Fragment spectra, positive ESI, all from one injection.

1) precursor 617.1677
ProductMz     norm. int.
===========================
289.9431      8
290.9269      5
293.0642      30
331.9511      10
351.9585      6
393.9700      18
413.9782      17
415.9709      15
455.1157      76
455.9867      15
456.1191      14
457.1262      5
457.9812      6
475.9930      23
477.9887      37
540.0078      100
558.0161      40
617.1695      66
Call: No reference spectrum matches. Formula: undetermined. Precursor loses C6H10O5 to 455.1157, C12H20O10 to 293.0642. RT = 0.5 min

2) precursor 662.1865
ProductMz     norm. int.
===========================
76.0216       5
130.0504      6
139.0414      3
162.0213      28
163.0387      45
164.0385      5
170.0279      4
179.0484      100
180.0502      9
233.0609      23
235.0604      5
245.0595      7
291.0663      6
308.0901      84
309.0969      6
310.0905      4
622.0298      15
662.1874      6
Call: Likely formula C26H35N3O15S ([M+H]+, ion C26H36N3O15S+). Likely class: Carboxylic acids and derivatives. RT = 0.6 min.
Annotated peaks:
  76.0216: C2H6NS+
  130.0504: C5H8NO3+
  162.0213: C5H8NO3S+
  163.0387: C9H7O3+
  164.0385: C5H10NO3S+
  233.0609: C4H13N2O9+
  235.0604: C12H11O5+
  308.0901: C10H18N3O6S+
  309.0969: C15H17O7+
  662.1874: precursor

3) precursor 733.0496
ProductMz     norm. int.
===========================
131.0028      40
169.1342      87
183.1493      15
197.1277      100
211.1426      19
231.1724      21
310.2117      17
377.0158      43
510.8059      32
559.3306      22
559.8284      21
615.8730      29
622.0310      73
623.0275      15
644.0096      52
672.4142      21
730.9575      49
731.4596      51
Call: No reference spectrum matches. Formula: undetermined. RT = 4.9 min

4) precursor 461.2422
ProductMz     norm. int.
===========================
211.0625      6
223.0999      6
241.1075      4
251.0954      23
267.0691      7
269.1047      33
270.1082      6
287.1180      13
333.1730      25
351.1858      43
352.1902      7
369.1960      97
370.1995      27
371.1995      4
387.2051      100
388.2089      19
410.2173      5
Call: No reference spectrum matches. Ranked ion formulas (unconfirmed): C20H37N4O6S+, score 0.09. RT = 5.2 min

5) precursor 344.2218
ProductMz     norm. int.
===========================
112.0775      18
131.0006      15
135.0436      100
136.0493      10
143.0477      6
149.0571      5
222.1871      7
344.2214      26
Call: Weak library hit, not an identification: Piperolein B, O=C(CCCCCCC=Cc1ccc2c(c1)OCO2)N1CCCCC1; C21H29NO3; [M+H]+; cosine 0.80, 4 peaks. Formula: undetermined. RT = 7.4 min

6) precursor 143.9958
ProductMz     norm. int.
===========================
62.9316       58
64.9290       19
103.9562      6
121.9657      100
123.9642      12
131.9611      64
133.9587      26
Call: Likely inorganic or metal-containing ion. RT = 8.2 min

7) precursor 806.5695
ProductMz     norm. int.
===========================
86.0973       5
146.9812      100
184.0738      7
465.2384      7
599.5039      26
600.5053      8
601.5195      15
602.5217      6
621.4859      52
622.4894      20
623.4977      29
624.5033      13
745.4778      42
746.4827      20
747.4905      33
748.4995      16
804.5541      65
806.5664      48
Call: Ion formula C46H81NO8P+; adduct and structure open. This scan alone may not settle the call. RT = 9.7 min

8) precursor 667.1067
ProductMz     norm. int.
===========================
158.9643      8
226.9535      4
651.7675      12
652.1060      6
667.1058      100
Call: Likely inorganic or metal-containing ion. RT = 11.6 min

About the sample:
Source given for the study: food metagenome
Acquired on: maXis
Run details: method: C18 reverse phase UHPLC, ESI positive, Bruker maXis impact HD; food category: food_source_complex; setting: solid material, frozen; extract: ethanol-water (19:1); material: Pizza_cheese_with_vegetables_NS_as_to_type_of_crust
Data set: GFOP - Food - Beverage - Data set 1
Accession: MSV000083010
